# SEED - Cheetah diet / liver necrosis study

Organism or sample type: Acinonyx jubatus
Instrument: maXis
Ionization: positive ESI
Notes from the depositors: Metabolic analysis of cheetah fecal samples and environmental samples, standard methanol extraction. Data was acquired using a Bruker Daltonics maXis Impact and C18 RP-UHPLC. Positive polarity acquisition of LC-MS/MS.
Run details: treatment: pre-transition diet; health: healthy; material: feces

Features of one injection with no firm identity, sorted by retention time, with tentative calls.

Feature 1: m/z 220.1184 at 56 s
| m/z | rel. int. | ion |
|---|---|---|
| 184.101 | 8 |  |
| 142.086 | 8 |  |
| 124.077 | 29 | C7H10NO+ (C2H8O4 lost) |
| 122.095 | 10 |  |
| 122.057 | 9 |  |
| 120.081 | 8 | C8H10N+ (CH8O5 lost) |
| 105.071 | 100 | C8H9+ (CH9NO5 lost) |
| 103.055 | 9 | C8H7+ (CH11NO5 lost) |
| 98.024 | 13 | C4H4NO2+ (C5H14O3 lost) |
| 90.055 | 13 | C3H8NO2+ (C6H10O3 lost) |
Assignment: Likely pantothenic acid, CC(C)(CO)C(O)C(=O)NCCC(=O)O (C9H17NO5, [M+H]+). Likely class: Organooxygen compounds. Estimated probability 0.78.
Candidates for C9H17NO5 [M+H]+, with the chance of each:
  pantothenic acid, CC(C)(CO)C(O)C(=O)NCCC(=O)O, p=0.78
  none of these, p=0.22

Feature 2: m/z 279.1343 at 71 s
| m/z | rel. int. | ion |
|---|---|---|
| 200.071 | 16 | C12H10NO2+ (C2H9NO2 lost) |
| 182.061 | 9 | C12H8NO+ (C2H11NO3 lost) |
| 175.086 | 10 |  |
| 136.076 | 100 | C8H10NO+ (C6H9NO3 lost) |
| 132.067 | 13 | C5H10NO3+ (C9H9NO lost) |
| 120.082 | 53 | C8H10N+ (C6H9NO4 lost) |
| 119.050 | 24 | C8H7O+ (C6H12N2O3 lost) |
| 116.071 | 26 | C5H10NO2+ (C9H9NO2 lost) |
| 91.054 | 30 | C7H7+ (C7H12N2O4 lost) |
| 70.064 | 10 |  |
Assignment: Likely tyrosyl-proline, NC(Cc1ccc(O)cc1)C(=O)N1CCCC1C(=O)O or a close isomer (C14H18N2O4, [M+H]+). Likely class: Carboxylic acids and derivatives. Estimated probability 0.90.
Candidates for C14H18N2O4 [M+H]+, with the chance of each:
  tyrosyl-proline, NC(Cc1ccc(O)cc1)C(=O)N1CCCC1C(=O)O, p=0.90
  none of these, p=0.10

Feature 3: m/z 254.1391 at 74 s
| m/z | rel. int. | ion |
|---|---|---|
| 236.129 | 34 | C13H18NO3+ (H2O lost) |
| 175.123 | 20 |  |
| 148.113 | 100 | C10H14N+ (C3H6O4 lost) |
| 146.095 | 7 |  |
| 134.093 | 8 |  |
| 133.089 | 8 |  |
| 132.083 | 8 |  |
| 120.082 | 14 |  |
| 105.071 | 62 | C8H9+ (C5H11NO4 lost) |
| 84.080 | 9 | C5H10N+ (C8H10O4 lost) |
Assignment: Likely formula C13H19NO4 ([M+H]+, ion C13H20NO4+). Estimated probability 0.84.

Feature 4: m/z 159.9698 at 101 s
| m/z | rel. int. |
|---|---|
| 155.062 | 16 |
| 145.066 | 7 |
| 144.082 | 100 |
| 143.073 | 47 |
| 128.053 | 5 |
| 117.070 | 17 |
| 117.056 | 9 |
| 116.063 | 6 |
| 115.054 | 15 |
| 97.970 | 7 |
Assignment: Unknown.

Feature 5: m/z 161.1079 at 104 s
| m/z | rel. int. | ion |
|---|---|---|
| 155.062 | 8 |  |
| 145.085 | 10 |  |
| 144.081 | 100 | C10H10N+ (NH3 lost) |
| 143.074 | 45 | C10H9N+• |
| 128.052 | 4 |  |
| 127.054 | 5 |  |
| 117.069 | 20 |  |
| 115.055 | 15 | C9H7+ (CH6N2 lost) |
| 91.056 | 6 |  |
Assignment: Likely Tryptamine, NCCc1c[nH]c2ccccc12 (C10H12N2, [M+H]+). Likely class: Indoles and derivatives. Estimated probability 0.83.
Candidates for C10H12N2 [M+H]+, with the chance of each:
  Tryptamine, NCCc1c[nH]c2ccccc12, p=0.83
  none of these, p=0.17

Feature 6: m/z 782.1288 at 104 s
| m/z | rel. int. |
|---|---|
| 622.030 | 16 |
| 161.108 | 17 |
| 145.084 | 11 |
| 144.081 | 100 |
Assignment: Low-mass fragments fit 161.108 C10H13N2+, 144.081 C10H10N+.

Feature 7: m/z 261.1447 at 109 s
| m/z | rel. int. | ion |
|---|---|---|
| 169.089 | 6 |  |
| 161.101 | 5 |  |
| 158.970 | 7 |  |
| 145.084 | 12 |  |
| 144.081 | 100 | C10H10N+ (CH11NO5 lost) |
| 86.097 | 8 | C5H12N+ (C6H9NO5 lost) |
| 84.961 | 4 |  |
| 84.046 | 4 |  |
Assignment: Likely formula C11H20N2O5 ([M+H]+, ion C11H21N2O5+). Likely class: Carboxylic acids and derivatives. Estimated probability 0.73.

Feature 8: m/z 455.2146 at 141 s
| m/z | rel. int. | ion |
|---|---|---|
| 322.140 | 7 | C15H20N3O5+ (C5H11NO3 lost) |
| 294.146 | 8 | C14H20N3O4+ (C6H11NO4 lost) |
| 224.074 | 14 |  |
| 223.072 | 100 | C10H11N2O4+ |
| 196.080 | 8 |  |
| 195.077 | 76 | C9H11N2O3+ |
| 116.071 | 13 | C5H10NO2+ |
Assignment: Ion formula probably C20H31N4O8+. The call may need more than this one scan. Estimated probability 0.70.

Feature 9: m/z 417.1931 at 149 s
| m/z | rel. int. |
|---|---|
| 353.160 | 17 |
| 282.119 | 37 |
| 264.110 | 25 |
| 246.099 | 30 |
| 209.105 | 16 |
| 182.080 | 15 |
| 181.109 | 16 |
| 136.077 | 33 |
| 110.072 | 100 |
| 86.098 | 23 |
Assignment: Low-mass fragments fit 136.077 C8H10NO+. Often a marker: 136.077 (tyrosine immonium); isomers are possible.

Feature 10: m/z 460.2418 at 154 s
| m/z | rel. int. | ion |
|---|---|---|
| 357.213 | 35 |  |
| 286.140 | 28 | C12H20N3O5+ (C7H14N2O3 lost) |
| 272.125 | 24 | C11H18N3O5+ (C8H16N2O3 lost) |
| 259.149 | 17 |  |
| 258.144 | 48 | C11H20N3O4+ |
| 229.120 | 23 | C10H17N2O4+ |
| 201.125 | 100 | C9H17N2O3+ |
| 173.057 | 31 | C6H9N2O4+ |
| 157.097 | 18 | C7H13N2O2+ |
| 86.097 | 36 | C5H12N+ |
Assignment: Ion formula probably C19H34N5O8+. Estimated probability 0.69.

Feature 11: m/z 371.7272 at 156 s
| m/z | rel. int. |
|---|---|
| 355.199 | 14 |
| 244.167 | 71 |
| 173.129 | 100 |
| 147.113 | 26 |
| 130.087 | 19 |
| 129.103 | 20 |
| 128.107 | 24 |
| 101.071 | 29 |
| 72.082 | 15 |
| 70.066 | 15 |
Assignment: Low-mass fragments fit 147.113 C6H15N2O2+, 130.087 C6H12NO2+, 101.071 C4H9N2O+, 72.082 C4H10N+, 70.066 C4H8N+. Often a marker: 70.066 (proline immonium); isomers are possible.

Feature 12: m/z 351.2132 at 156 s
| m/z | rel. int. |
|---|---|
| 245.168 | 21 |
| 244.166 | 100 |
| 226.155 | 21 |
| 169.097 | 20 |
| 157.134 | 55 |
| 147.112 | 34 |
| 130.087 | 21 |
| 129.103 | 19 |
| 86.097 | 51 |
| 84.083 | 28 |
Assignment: Low-mass fragments fit 129.103 C6H13N2O+, 86.097 C5H12N+. Often a marker: 86.097 (leucine or isoleucine immonium); isomers are possible.

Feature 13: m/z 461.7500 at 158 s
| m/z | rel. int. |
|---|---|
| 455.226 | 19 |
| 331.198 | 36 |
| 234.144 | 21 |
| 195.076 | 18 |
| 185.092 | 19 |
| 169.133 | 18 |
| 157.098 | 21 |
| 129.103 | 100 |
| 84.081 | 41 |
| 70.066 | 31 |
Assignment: Low-mass fragments fit 84.081 C5H10N+, 70.066 C4H8N+. Often a marker: 84.081 (lysine or pipecolate immonium), 70.066 (proline immonium); isomers are possible.

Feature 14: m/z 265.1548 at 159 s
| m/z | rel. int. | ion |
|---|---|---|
| 166.087 | 8 | C9H12NO2+ (C5H9NO lost) |
| 121.085 | 7 |  |
| 120.082 | 100 | C8H10N+ (C6H11NO3 lost) |
| 116.071 | 11 | C5H10NO2+ (C9H11NO lost) |
| 103.055 | 8 | C8H7+ (C6H14N2O3 lost) |
| 72.081 | 20 | C4H10N+ (C10H11NO3 lost) |
Assignment: Likely formula C14H20N2O3 ([M+H]+, ion C14H21N2O3+). Likely class: Carboxylic acids and derivatives. Estimated probability 0.98.
Candidates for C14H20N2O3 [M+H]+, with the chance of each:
  Valylphenylalanine, CC(C)C(N)C(=O)NC(Cc1ccccc1)C(=O)O, p=0.10
  none of these, p=0.90

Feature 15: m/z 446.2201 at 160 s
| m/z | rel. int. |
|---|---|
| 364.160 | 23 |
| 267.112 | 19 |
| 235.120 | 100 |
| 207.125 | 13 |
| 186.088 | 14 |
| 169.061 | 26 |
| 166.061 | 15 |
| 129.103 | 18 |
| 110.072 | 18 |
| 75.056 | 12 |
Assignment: Low-mass fragments fit 169.061 C7H9N2O3+, 75.056 C2H7N2O+. Ranked ion formulas (unconfirmed): C25H28N5O3+ (96% of fragment height).

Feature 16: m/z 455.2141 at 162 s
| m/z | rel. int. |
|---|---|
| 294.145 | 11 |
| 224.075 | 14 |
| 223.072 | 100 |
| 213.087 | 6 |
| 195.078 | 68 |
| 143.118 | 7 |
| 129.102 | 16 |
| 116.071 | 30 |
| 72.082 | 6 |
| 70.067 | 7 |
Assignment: Low-mass fragments fit 116.071 C5H10NO2+, 72.082 C4H10N+.

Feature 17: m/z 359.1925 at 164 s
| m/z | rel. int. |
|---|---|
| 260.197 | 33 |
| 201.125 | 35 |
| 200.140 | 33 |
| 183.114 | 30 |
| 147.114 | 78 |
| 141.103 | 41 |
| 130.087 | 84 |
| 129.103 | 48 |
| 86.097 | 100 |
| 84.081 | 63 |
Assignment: Low-mass fragments fit 86.097 C5H12N+, 84.081 C5H10N+. Often a marker: 86.097 (leucine or isoleucine immonium), 84.081 (lysine or pipecolate immonium); isomers are possible. Ranked ion formulas (unconfirmed): C15H27N4O6+ (84% of fragment height).

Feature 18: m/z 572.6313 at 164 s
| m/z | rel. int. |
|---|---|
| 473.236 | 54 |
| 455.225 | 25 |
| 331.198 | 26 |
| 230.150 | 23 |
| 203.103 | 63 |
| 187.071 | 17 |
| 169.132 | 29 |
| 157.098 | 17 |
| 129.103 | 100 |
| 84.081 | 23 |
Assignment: Low-mass fragments fit 129.103 C6H13N2O+, 84.081 C5H10N+. Often a marker: 84.081 (lysine or pipecolate immonium); isomers are possible.

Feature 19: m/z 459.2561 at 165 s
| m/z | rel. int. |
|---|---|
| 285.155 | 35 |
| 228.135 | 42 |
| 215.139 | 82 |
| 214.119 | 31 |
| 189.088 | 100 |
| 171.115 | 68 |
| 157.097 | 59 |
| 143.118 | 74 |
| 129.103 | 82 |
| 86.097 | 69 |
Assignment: Low-mass fragments fit 86.097 C5H12N+. Often a marker: 86.097 (leucine or isoleucine immonium); isomers are possible.

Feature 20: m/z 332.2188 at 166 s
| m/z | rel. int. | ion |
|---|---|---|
| 187.145 | 19 | C9H19N2O2+ (C6H11NO3 lost) |
| 174.130 | 8 |  |
| 173.129 | 100 | C8H17N2O2+ (C7H13NO3 lost) |
| 142.123 | 6 | C8H16NO+ (C7H14N2O4 lost) |
| 129.103 | 11 | C6H13N2O+ |
| 128.107 | 21 | C7H14NO+ |
| 120.081 | 8 | C8H10N+ |
| 101.072 | 11 | C4H9N2O+ |
| 86.097 | 9 | C5H12N+ |
| 72.082 | 9 |  |
Assignment: Likely formula C15H29N3O5 ([M+H]+, ion C15H30N3O5+). Likely class: Carboxylic acids and derivatives. Estimated probability 0.98.
Candidates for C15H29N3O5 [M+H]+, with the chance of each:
  Thr-Val-Ile, CCC(C)C(NC(=O)C(NC(=O)C(N)C(C)O)C(C)C)C(=O)O, p=0.19
  Thr-Val-Leu, CC(C)CC(NC(=O)C(NC(=O)C(N)C(C)O)C(C)C)C(=O)O, p=0.17
  none of these, p=0.64

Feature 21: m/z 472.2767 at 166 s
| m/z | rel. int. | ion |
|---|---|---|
| 188.111 | 12 |  |
| 187.108 | 100 | C8H15N2O3+ |
| 159.113 | 38 | C7H15N2O2+ |
| 72.081 | 5 | C4H10N+ |
| 70.066 | 7 | C4H8N+ |
Assignment: Ion formula probably C21H38N5O7+. Estimated probability 0.53.

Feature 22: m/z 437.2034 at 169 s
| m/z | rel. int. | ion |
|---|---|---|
| 294.143 | 5 |  |
| 224.076 | 14 |  |
| 223.072 | 100 | C10H11N2O4+ |
| 196.080 | 11 |  |
| 195.077 | 97 | C9H11N2O3+ |
| 167.082 | 4 | C8H11N2O2+ |
| 116.071 | 13 | C5H10NO2+ |
Assignment: Ion formula probably C20H29N4O7+. Estimated probability 0.58.

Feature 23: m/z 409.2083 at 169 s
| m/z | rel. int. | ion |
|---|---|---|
| 200.140 | 100 | C9H18N3O2+ |
| 183.113 | 47 | C9H15N2O2+ |
| 182.082 | 19 | C9H12NO3+ |
| 165.056 | 15 | C9H9O3+ |
| 156.123 | 11 |  |
| 155.118 | 70 | C8H15N2O+ |
| 141.103 | 37 | C7H13N2O+ |
| 136.077 | 42 | C8H10NO+ |
| 120.081 | 13 | C8H10N+ |
| 86.097 | 52 | C5H12N+ |
Assignment: [M+H]+ of C19H28N4O6; a weak lead is Asn-Leu-Tyr, CC(C)CC(NC(=O)C(N)CC(N)=O)C(=O)NC(Cc1ccc(O)cc1)C(=O)O or something close to it. Likely class: Polypeptides. Estimated probability 0.52.
Candidates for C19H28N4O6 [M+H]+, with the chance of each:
  Asn-Leu-Tyr, CC(C)CC(NC(=O)C(N)CC(N)=O)C(=O)NC(Cc1ccc(O)cc1)C(=O)O, p=0.42
  Asn-Ile-Tyr, CCC(C)C(NC(=O)C(N)CC(N)=O)C(=O)NC(Cc1ccc(O)cc1)C(=O)O, p=0.10
  none of these, p=0.48

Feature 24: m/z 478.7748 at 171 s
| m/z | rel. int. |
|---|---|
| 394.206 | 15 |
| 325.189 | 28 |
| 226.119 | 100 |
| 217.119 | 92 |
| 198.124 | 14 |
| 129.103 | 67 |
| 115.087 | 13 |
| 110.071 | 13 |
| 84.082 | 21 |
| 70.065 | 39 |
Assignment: Low-mass fragments fit 115.087 C5H11N2O+, 110.071 C5H8N3+, 84.082 C5H10N+, 70.065 C4H8N+. Often a marker: 84.082 (lysine or pipecolate immonium), 70.065 (proline immonium); isomers are possible.

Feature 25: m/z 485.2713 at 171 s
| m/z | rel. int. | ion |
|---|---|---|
| 330.189 | 16 |  |
| 329.182 | 100 | C14H25N4O5+ (C7H12N2O2 lost) |
| 254.151 | 25 | C12H20N3O3+ |
| 175.107 | 18 |  |
| 157.099 | 26 |  |
| 155.082 | 81 | C7H11N2O2+ |
| 129.103 | 47 | C6H13N2O+ |
| 110.072 | 18 | C5H8N3+ |
| 86.097 | 18 | C5H12N+ |
| 70.066 | 23 | C4H8N+ |
Assignment: Likely formula C21H36N6O7 ([M+H]+, ion C21H37N6O7+). Estimated probability 0.79.

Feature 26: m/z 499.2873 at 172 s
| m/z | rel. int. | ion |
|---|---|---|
| 356.227 | 21 |  |
| 285.192 | 34 | C13H25N4O3+ |
| 285.157 | 21 | C12H21N4O4+ |
| 214.120 | 69 | C9H16N3O3+ |
| 187.108 | 47 | C8H15N2O3+ |
| 183.149 | 19 | C10H19N2O+ |
| 157.097 | 66 | C7H13N2O2+ |
| 155.082 | 20 | C7H11N2O2+ |
| 129.103 | 100 | C6H13N2O+ |
| 116.072 | 47 |  |
Assignment: Ion formula probably C22H39N6O7+. Estimated probability 0.59.
Candidates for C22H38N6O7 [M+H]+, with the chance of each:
  CC(NC(=O)C(NC(=O)CNC(=O)C(NC(=O)CN)C(C)C)C(C)C)C(=O)N1CCCC1C(=O)O, p=0.23
  CC(NC(=O)C(N)C(C)C)C(=O)N1CCCC1C(=O)NCC(=O)NC(C(=O)NCC(=O)O)C(C)C, p=0.03
  CCC(C)C(NC(=O)CNC(=O)C(NC(=O)C(N)CC(N)=O)C(C)C)C(=O)N1CCCC1C(=O)O (in silico), p=0.03
  none of these, p=0.71

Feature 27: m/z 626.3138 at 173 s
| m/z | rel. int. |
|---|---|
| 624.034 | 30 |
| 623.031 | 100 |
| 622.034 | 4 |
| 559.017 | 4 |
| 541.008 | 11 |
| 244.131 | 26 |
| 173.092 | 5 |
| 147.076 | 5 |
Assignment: Ion formula probably C27H44N7O10+. Much of the strong signal is not assigned to this ion.

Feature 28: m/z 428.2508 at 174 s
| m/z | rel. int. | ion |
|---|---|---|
| 285.192 | 16 | C13H25N4O3+ (C6H9NO3 lost) |
| 267.182 | 8 |  |
| 215.121 | 7 |  |
| 214.119 | 56 | C9H16N3O3+ |
| 183.150 | 6 | C10H19N2O+ |
| 158.101 | 6 |  |
| 157.098 | 67 | C7H13N2O2+ |
| 129.103 | 100 | C6H13N2O+ |
| 116.071 | 18 | C5H10NO2+ |
| 72.081 | 10 | C4H10N+ |
Assignment: [M+H]+ of C19H33N5O6; a weak lead is CC(C)C(NC(=O)CN)C(=O)NCC(=O)NC(C(=O)N1CCCC1C(=O)O)C(C)C or something close to it. Estimated probability 0.61.
Candidates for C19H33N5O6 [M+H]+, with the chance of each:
  CC(C)C(NC(=O)CN)C(=O)NCC(=O)NC(C(=O)N1CCCC1C(=O)O)C(C)C, p=0.61
  none of these, p=0.39

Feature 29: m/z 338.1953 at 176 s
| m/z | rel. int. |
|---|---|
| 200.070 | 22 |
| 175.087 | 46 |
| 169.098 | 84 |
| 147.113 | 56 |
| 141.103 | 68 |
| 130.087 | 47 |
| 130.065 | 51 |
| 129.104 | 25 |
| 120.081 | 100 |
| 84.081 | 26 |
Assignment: Low-mass fragments fit 147.113 C6H15N2O2+, 130.065 C9H8N+, 129.104 C6H13N2O+, 120.081 C8H10N+, 84.081 C5H10N+. Often a marker: 130.065 (indole methylene), 120.081 (phenylalanine immonium), 84.081 (lysine or pipecolate immonium); isomers are possible.

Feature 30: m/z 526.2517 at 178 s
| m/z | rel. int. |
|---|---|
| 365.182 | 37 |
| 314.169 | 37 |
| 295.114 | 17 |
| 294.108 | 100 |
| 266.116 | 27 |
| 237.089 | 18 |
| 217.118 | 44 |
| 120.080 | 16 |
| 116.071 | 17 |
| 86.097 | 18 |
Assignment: Ion formula probably C22H40NO13+. This ion alone may not settle the call. Much of the strong signal is not assigned to this ion.

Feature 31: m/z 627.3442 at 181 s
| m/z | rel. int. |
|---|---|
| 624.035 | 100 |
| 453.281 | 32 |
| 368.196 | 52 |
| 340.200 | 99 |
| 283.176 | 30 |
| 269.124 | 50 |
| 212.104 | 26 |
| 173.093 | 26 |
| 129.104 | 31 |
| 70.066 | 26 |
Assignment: Low-mass fragments fit 129.104 C6H13N2O+, 70.066 C4H8N+. Often a marker: 70.066 (proline immonium); isomers are possible.

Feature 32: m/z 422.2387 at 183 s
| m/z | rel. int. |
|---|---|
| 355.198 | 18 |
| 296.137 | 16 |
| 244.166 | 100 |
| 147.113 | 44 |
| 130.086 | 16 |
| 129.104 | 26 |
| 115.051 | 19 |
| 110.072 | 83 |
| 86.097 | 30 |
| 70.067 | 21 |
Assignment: Low-mass fragments fit 147.113 C6H15N2O2+, 129.104 C6H13N2O+, 86.097 C5H12N+. Often a marker: 86.097 (leucine or isoleucine immonium); isomers are possible.

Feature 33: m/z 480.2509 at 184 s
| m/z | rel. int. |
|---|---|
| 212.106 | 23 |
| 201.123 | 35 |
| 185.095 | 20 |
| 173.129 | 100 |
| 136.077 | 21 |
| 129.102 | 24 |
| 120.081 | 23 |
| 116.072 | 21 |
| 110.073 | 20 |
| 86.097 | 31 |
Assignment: Low-mass fragments fit 136.077 C8H10NO+, 120.081 C8H10N+, 116.072 C5H10NO2+, 86.097 C5H12N+. Often a marker: 136.077 (tyrosine immonium), 120.081 (phenylalanine immonium), 86.097 (leucine or isoleucine immonium); isomers are possible. Ranked ion formulas (unconfirmed): C27H34N3O5+ (92% of fragment height).

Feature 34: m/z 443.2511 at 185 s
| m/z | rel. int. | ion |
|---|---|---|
| 229.155 | 24 | C11H21N2O3+ |
| 215.138 | 25 |  |
| 177.105 | 38 |  |
| 173.093 | 100 | C7H13N2O3+ |
| 157.098 | 23 | C7H13N2O2+ |
| 143.120 | 24 |  |
| 129.103 | 41 | C6H13N2O+ |
| 120.082 | 84 | C8H10N+ |
| 86.097 | 30 | C5H12N+ |
| 70.066 | 26 | C4H8N+ |
Assignment: Likely formula C20H34N4O7 ([M+H]+, ion C20H35N4O7+). A better scan would help confirm this. Estimated probability 0.87.
